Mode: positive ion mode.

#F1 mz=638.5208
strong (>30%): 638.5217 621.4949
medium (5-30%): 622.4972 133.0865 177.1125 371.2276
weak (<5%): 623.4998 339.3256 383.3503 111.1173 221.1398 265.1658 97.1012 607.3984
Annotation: C34H72NO9+; most likely C34H68O9 as [M+NH4]+. No structure assigned. Observed at 553 s.
Possible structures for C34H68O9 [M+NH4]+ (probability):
CCCCCCCCC=CCCCCCCCCOCCOCCOCCOCCOCCOCCOCCOCCO 40%
other 60%

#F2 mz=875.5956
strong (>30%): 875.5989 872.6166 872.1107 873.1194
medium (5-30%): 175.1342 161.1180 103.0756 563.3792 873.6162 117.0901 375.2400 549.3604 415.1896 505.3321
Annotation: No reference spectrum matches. Formula: undetermined. Observed at 555 s.

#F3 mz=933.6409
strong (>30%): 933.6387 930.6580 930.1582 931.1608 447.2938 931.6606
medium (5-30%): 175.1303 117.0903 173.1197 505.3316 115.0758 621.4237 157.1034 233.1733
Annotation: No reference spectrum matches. Formula: undetermined. Small ions: 115.0758 C6H11O2+. Observed at 583 s.

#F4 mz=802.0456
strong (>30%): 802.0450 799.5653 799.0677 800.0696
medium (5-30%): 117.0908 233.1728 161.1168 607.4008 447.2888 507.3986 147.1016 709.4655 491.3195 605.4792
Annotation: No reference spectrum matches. Formula: undetermined. Observed at 559 s.

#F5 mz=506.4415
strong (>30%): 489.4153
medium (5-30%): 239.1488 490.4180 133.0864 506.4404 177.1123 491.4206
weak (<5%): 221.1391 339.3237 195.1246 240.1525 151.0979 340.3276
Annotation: Tentatively CCCCCCCCC=CCCCCCCCCOCCOCCOCCOCCOCCO or a related isomer (C28H56O6, [M+NH4]+). Observed at 563 s.
Possible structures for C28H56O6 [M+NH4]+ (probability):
CCCCCCCCC=CCCCCCCCCOCCOCCOCCOCCOCCO 60%
other 40%

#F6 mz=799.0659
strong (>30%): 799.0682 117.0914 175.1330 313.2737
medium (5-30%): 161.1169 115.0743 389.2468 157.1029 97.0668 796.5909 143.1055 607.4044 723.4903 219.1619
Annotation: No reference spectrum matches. Formula: undetermined. Small ions: 117.0914 C6H13O2+. Observed at 558 s.

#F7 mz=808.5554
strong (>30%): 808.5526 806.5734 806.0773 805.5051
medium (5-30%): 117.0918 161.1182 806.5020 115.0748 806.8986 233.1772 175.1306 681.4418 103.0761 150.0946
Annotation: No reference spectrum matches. Formula: undetermined. Small ions: 117.0918 C6H13O2+, 103.0761 C5H11O2+. Observed at 585 s.

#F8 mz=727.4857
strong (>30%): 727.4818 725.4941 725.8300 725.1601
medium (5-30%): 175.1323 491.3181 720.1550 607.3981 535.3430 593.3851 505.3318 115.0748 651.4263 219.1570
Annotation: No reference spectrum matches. Formula: undetermined. Observed at 577 s.

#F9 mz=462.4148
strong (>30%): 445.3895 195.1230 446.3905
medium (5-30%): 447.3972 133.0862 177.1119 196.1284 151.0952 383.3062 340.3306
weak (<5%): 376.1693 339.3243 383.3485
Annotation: Tentatively 2-[2-[2-(2-octadec-9-enoxyethoxy)ethoxy]ethoxy]ethanol, CCCCCCCCC=CCCCCCCCCOCCOCCOCCOCCO or a related isomer (C26H52O5, [M+NH4]+). A better scan would help confirm this. Observed at 567 s.
Possible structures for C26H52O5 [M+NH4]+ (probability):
2-[2-[2-(2-octadec-9-enoxyethoxy)ethoxy]ethoxy]ethanol, CCCCCCCCC=CCCCCCCCCOCCOCCOCCOCCO 62%
other 38%

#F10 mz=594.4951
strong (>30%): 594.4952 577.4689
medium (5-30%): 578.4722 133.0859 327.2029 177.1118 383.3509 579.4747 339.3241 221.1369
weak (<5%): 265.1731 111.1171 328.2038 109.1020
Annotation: Assigned ions: 577.4689 C32H65O8+, 327.2029 C14H31O8+. Tentatively CCCCCCCCC=CCCCCCCCCOCCOCCOCCOCCOCCOCCOCCO or a related isomer (C32H64O8, [M+NH4]+). Observed at 556 s.
Possible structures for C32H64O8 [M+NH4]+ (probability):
CCCCCCCCC=CCCCCCCCCOCCOCCOCCOCCOCCOCCOCCO 54%
other 46%

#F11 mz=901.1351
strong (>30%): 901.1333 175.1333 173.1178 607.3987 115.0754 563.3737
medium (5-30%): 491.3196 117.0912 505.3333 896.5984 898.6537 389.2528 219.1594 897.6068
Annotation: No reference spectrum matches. Formula: undetermined. Observed at 565 s.

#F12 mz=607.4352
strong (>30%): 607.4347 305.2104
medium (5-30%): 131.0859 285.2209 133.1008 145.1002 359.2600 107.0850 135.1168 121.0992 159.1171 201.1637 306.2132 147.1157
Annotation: C39H59O5+; most likely C39H58O5 as [M+H]+. No structure assigned. Observed at 570 s.

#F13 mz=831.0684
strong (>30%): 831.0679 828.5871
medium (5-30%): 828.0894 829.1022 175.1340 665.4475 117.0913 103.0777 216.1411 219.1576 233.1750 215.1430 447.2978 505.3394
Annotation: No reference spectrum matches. Formula: undetermined. Small ions: 117.0913 C6H13O2+. Observed at 582 s.

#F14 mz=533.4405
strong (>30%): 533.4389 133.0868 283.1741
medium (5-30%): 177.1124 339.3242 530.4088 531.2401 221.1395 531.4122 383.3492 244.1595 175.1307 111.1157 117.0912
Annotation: Best ion formula, uncertain: C30H61O7+. Observed at 560 s.

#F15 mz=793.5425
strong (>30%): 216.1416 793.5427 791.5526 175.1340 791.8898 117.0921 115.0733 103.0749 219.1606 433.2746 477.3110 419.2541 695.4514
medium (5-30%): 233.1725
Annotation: Best ion formula, uncertain: C40H82KO12+. Another ion of the same compound would help confirm this. Observed at 589 s.

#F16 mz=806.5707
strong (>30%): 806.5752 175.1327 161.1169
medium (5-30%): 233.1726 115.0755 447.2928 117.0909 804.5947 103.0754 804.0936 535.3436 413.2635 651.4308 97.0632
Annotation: C46H81NO8P+; most likely C46H80NO8P as [M+H]+. No structure assigned. A better scan would help confirm this. Observed at 588 s.

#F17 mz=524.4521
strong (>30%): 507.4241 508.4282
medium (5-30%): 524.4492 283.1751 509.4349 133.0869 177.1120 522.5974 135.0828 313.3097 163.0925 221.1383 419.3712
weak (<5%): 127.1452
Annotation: Tentatively CCCCCCCCCCCCCCCCOCCOCCOCCOCCOCCOCCO or a related isomer (C28H58O7, [M+NH4]+). Observed at 550 s.
Possible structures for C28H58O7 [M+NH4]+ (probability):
CCCCCCCCCCCCCCCCOCCOCCOCCOCCOCCOCCO 50%
other 50%

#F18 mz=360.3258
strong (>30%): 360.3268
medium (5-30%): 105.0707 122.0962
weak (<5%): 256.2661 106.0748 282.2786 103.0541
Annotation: [M+H]+ of C24H41NO; probably C16 0 N-Acyl 2-phenylethylamine, CCCCCCCCCCCCCCCC(=O)NCCc1ccccc1 or a near isomer. Class: Fatty Acyls. Observed at 568 s.
Possible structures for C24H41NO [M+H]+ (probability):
C16 0 N-Acyl 2-phenylethylamine, CCCCCCCCCCCCCCCC(=O)NCCc1ccccc1 80%
other 20%

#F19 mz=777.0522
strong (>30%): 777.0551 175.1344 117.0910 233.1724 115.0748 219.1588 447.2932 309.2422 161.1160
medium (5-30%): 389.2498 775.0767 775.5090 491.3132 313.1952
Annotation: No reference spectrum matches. Formula: undetermined. Observed at 568 s.

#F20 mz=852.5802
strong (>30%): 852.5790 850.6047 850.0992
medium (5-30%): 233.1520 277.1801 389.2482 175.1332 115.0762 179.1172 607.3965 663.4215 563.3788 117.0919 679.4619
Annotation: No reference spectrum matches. Formula: undetermined. Small ions: 117.0919 C6H13O2+, 115.0762 C6H11O2+. Observed at 565 s.

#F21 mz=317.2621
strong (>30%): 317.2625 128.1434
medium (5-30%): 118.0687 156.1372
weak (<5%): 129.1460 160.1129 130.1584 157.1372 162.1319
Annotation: Best ion formula, uncertain: C17H37N2OS+. Observed at 580 s.
Possible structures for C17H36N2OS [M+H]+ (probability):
CCCCN(CCCC)SC(=O)N(CCCC)CCCC (in silico) 19%
other 81%

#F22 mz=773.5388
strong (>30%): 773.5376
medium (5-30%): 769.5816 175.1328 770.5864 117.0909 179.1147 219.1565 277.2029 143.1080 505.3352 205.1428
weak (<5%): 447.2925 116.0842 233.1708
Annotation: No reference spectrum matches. Formula: undetermined. Observed at 589 s.

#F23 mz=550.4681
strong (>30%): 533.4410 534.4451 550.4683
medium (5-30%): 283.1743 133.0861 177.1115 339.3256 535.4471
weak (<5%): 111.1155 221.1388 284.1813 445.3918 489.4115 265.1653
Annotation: Peaks explained: 533.4410 C30H61O7+, 283.1743 C12H27O7+. Tentatively CCCCCCCCC=CCCCCCCCCOCCOCCOCCOCCOCCOCCO or a related isomer (C30H60O7, [M+NH4]+). Observed at 560 s.
Possible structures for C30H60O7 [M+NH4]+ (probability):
CCCCCCCCC=CCCCCCCCCOCCOCCOCCOCCOCCOCCO 54%
other 46%

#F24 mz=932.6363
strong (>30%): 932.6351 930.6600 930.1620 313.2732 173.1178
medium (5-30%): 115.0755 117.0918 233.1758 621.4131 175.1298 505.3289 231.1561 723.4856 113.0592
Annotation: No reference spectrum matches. Formula: undetermined. Small ions: 117.0918 C6H13O2+. Observed at 580 s.

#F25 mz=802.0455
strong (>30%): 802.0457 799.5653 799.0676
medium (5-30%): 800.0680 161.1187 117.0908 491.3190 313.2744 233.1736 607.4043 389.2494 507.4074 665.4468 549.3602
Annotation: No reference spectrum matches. Formula: undetermined. Observed at 564 s.

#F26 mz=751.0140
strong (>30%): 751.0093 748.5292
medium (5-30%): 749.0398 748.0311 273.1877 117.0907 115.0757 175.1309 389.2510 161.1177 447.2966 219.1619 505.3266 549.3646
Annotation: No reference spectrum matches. Formula: undetermined. Small ions: 115.0757 C6H11O2+. Observed at 551 s.

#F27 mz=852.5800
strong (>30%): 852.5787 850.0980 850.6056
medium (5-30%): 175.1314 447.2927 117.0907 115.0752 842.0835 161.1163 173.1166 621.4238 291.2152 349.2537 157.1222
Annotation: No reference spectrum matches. Formula: undetermined. Observed at 559 s.

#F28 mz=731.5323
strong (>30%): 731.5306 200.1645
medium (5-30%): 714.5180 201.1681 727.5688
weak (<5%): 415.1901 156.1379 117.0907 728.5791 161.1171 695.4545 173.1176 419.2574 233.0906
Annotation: Best ion formula, uncertain: C38H76NaO11+. Another ion of the same compound would help confirm this. Observed at 547 s.

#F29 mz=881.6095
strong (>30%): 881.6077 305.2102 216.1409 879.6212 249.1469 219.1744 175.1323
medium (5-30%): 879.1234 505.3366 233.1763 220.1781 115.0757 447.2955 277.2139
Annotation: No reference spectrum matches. Formula: undetermined. Small ions: 115.0757 C6H11O2+. Observed at 573 s.

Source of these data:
Source: Cyanobacteria
Acquired on: maXis
Study: Cyanobacteria Plate 32 33 34
Tags: cyanobacterial extracts
MassIVE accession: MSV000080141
